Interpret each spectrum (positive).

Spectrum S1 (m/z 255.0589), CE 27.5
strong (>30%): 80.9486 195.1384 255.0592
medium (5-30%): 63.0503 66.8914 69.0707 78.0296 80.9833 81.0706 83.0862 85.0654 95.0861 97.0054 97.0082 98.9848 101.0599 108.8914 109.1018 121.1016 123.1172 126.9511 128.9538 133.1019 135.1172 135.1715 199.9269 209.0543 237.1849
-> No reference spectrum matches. Formula: undetermined. By mass alone: 101.0599 C5H9O2+. The spectrum may be mixed. RT = 1.5 min

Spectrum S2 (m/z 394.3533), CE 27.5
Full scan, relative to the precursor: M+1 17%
strong (>30%): 80.9486 89.0604 133.0864 195.1232 [C8H19O5+]
medium (5-30%): 79.9015 82.9458 97.0082 107.0710 [C4H11O3+] 118.0595 151.0972 [C6H15O4+] 200.1477 233.9664 257.1421 290.3420 307.3089 377.2637
-> Ion C21H48NO5+, likely [M+NH4]+ of C21H44O5; structure open. Likely class: Organooxygen compounds. RT = 1.4 min.
Chance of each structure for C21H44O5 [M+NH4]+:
2-[2-[2-(2-tridecoxyethoxy)ethoxy]ethoxy]ethanol, CCCCCCCCCCCCCOCCOCCOCCOCCO: 0.23
CCCCCCCCCCCC(C)OCCOCCOCCOCCO (in silico): 0.04
other: 0.73

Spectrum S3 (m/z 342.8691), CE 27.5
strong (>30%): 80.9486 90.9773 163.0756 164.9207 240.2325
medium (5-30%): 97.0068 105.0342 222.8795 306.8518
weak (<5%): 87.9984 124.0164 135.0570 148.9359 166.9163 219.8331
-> Likely inorganic or metal-containing ion. The spectrum may be mixed. RT = 1.5 min

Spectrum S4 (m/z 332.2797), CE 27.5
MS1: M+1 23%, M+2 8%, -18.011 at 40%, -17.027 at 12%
strong (>30%): 80.9486 95.0861 [C7H11+] 135.1171 [C10H15+] 153.1276 [C10H17O+] 175.0155 176.0191
medium (5-30%): 57.0708 [C4H9+] 71.0499 [C4H7O+] 81.0706 [C6H9+] 83.0499 [C5H7O+] 83.0863 [C6H11+] 90.9775 97.0079 97.0654 [C6H9O+] 98.9846 101.0602 [C5H9O2+] 102.0639 107.0859 [C8H11+] 109.1017 [C8H13+] 121.1018 [C9H13+] 125.0967 [C8H13O+] 149.0603 149.1330 [C11H17+] 175.0093 191.1797 209.1904 235.0738 276.0717
-> Ion C18H38NO4+, likely [M+NH4]+ of C18H34O4; structure open. RT = 1.4 min

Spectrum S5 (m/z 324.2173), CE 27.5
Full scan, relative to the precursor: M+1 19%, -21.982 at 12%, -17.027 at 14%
strong (>30%): 57.0708 [C4H9+] 59.0500 [C3H7O+] 80.9486 82.9456 83.0863 [C6H11+] 89.0604 97.0079 133.0862 149.0236 [C8H5O3+]
medium (5-30%): 55.9674 85.0291 [C4H5O2+] 85.0655 [C5H9O+] 87.0449 [C4H7O2+] 101.0603 [C5H9O2+] 101.0969 [C6H13O+] 110.9501 115.1123 [C7H15O+] 117.0916 [C6H13O2+] 145.1014 [C11H13+] 145.1228 [C8H17O2+] 147.9984 195.1229 197.9743 201.1803 222.1211 250.9366 287.8411 289.2150
-> Best ion formula, uncertain: C18H30NO4+. RT = 1.4 min

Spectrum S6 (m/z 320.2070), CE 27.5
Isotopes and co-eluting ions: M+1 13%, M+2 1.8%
strong (>30%): 71.0500 [C4H7O+ from *C(=O)CCC] 215.1282 [C11H19O4+]
medium (5-30%): 89.0604 [C4H9O2+ from *OC(=O)CCC] 111.1174 [C8H15+]
weak (<5%): 53.0031 66.0826 66.0845 97.0066 131.1070 149.1176 199.1693 247.1003
-> Likely Tributyrin (C4:0), CCCC(=O)OCC(COC(=O)CCC)OC(=O)CCC (C15H26O6, [M+NH4]+). RT = 1.4 min.
Chance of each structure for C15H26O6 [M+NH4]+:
Tributyrin (C4:0), CCCC(=O)OCC(COC(=O)CCC)OC(=O)CCC: 0.80
2,3-bis(2-methylpropanoyloxy)propyl 2-methylpropanoate, CC(C)C(=O)OCC(COC(=O)C(C)C)OC(=O)C(C)C: 0.04
other: 0.16

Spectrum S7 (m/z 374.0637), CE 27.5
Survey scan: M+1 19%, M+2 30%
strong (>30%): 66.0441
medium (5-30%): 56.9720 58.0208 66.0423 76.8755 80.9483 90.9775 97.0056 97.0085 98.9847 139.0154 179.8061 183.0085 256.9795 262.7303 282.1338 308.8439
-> Likely inorganic or metal-containing ion. This scan alone may not settle the call. RT = 1.4 min

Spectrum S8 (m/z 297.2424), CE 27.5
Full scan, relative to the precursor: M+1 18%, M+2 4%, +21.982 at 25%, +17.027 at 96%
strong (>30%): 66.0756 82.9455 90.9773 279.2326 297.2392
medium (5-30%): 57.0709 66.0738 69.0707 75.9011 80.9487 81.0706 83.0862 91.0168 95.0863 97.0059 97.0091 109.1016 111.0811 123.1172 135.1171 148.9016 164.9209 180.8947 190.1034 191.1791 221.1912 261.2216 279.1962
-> Best ion formula, uncertain: C18H33O3+. Some main peaks are unassigned, so the spectrum may be mixed. RT = 1.5 min

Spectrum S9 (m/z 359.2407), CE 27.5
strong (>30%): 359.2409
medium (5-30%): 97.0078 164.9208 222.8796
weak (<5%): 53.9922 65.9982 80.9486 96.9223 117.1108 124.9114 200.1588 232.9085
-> Composition C17H36NaO6+; not identified further. This ion alone may not settle the call. The spectrum may be mixed. RT = 1.4 min

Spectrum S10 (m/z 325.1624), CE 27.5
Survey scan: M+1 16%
strong (>30%): 215.1282 [C11H19O4+] 237.1104 [C11H18NaO4+] 325.1626 [C15H26NaO6+ precursor]
medium (5-30%): 71.0499 [C4H7O+ from *C(=O)CCC] 80.9487 82.9456 89.0604 [C4H9O2+ from *OC(=O)CCC] 97.0077 179.0857 207.1174 209.1171 [C12H17O3+]
weak (<5%): 54.9170 59.0500 94.1121 112.8619 127.0369 [C4H8NaO3+] 135.0816 177.1318 269.1388 [C14H21O5+] 319.3899
-> Likely Tributyrin (C4:0), CCCC(=O)OCC(COC(=O)CCC)OC(=O)CCC (C15H26O6, [M+Na]+). Likely class: Glycerolipids. RT = 1.4 min.
Chance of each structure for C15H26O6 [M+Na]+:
Tributyrin (C4:0), CCCC(=O)OCC(COC(=O)CCC)OC(=O)CCC: 0.84
1,1-di(butanoyloxy)propyl butanoate, CCCC(=O)OC(CC)(OC(=O)CCC)OC(=O)CCC: 0.04
2,3-bis(2-methylpropanoyloxy)propyl 2-methylpropanoate, CC(C)C(=O)OCC(COC(=O)C(C)C)OC(=O)C(C)C: 0.03
other: 0.09

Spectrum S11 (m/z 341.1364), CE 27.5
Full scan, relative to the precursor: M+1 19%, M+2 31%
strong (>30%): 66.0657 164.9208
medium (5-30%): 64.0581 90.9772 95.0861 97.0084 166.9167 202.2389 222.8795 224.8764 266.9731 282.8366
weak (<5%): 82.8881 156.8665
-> Composition C15H26KO6+; not identified further. This ion alone may not settle the call. Some main peaks are unassigned, so the spectrum may be mixed. RT = 1.4 min

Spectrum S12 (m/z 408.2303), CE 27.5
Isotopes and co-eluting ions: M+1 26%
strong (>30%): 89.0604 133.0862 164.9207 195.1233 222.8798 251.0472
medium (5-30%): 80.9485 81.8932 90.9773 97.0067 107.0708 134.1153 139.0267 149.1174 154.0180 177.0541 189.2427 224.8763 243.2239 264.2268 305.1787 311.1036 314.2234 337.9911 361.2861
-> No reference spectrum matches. Formula: undetermined. By mass alone: 149.1174 C7H17O3+, 133.0862 C6H13O3+, 107.0708 C4H11O3+, 89.0604 C4H9O2+. Commonly read as 133.0862 (polyethylene glycol unit), 89.0604 (polyethylene glycol unit), though other structures fit. RT = 1.4 min

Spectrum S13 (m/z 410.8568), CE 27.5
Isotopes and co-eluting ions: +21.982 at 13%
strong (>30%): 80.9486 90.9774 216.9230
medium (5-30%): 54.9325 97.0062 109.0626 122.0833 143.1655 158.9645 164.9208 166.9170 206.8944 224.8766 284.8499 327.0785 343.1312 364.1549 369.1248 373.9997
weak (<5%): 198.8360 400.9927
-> Reads as salt cluster ion (C4H4O8Cl2Na7+). RT = 1.5 min

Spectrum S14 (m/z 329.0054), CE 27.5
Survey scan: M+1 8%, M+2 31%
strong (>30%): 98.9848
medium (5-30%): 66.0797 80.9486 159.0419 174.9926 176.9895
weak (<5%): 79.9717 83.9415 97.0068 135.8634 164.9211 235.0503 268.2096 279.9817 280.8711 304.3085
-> Best ion formula, uncertain: C9H19Cl3O4P+. The selected precursor is its M+2 isotope peak. RT = 1.4 min

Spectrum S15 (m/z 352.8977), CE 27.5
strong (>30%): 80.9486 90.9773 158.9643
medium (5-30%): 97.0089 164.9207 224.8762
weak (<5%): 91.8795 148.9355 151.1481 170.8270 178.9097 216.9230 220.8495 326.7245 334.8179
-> Likely inorganic or metal-containing ion. RT = 1.4 min

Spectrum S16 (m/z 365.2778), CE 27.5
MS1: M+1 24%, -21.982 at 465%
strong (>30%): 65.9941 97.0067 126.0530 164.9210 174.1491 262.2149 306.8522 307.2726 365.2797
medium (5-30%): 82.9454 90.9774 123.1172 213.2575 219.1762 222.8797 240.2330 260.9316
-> Best ion formula, uncertain: C19H38N2NaO3+. RT = 1.4 min

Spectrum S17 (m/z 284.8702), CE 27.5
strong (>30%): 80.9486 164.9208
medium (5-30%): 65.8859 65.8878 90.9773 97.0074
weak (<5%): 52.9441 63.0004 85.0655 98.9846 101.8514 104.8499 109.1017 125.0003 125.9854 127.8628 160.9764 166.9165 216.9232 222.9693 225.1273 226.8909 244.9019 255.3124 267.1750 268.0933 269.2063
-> Likely inorganic or metal-containing ion. The spectrum may be mixed. RT = 1.5 min

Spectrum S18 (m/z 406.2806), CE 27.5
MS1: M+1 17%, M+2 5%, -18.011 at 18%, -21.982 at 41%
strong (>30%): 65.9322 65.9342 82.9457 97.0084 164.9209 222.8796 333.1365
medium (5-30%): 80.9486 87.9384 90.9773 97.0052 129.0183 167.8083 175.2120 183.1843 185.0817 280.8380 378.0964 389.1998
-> Best ion formula, uncertain: C20H40NO7+. This spectrum alone may not be enough to confirm it. Some main peaks are unassigned, so the spectrum may be mixed. RT = 1.4 min

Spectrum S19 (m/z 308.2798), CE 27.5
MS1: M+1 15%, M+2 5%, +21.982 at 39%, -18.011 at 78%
strong (>30%): 71.0864 [C5H11+] 89.0604 97.0081 101.0603 [C5H9O2+] 133.0862 151.0968 [C6H15O4+] 164.9210
medium (5-30%): 57.0708 [C4H9+] 59.0500 [C3H7O+] 69.0707 [C5H9+] 80.9486 85.1019 [C6H13+] 103.8508 166.9170 173.1775 220.1324 222.8795 264.0456
-> Ion C16H38NO4+, likely [M+NH4]+ of C16H34O4; structure open. Likely class: Organooxygen compounds. RT = 1.4 min.
Chance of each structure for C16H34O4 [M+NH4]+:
2-[2-(2-decoxyethoxy)ethoxy]ethanol, CCCCCCCCCCOCCOCCOCCO: 0.21
2-[2-(2-decan-2-yloxyethoxy)ethoxy]ethanol, CCCCCCCCC(C)OCCOCCOCCO: 0.16
2-[2-[2-(3-methylnonoxy)ethoxy]ethoxy]ethanol, CCCCCCC(C)CCOCCOCCOCCO: 0.03
2-[2-(2-decan-3-yloxyethoxy)ethoxy]ethanol, CCCCCCCC(CC)OCCOCCOCCO: 0.03
other: 0.57

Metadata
Organism: Homo sapiens
Mass spectrometer: Thermo Q Exactive Orbitrap
Run details: material: Adipocyte spheroids; strain: TERT-hWA; treatment: adipogenic differentiation cocktail; method: ACN phase; reversed phase C18; positive mode; time: day 6; extract: ACN phase
Project: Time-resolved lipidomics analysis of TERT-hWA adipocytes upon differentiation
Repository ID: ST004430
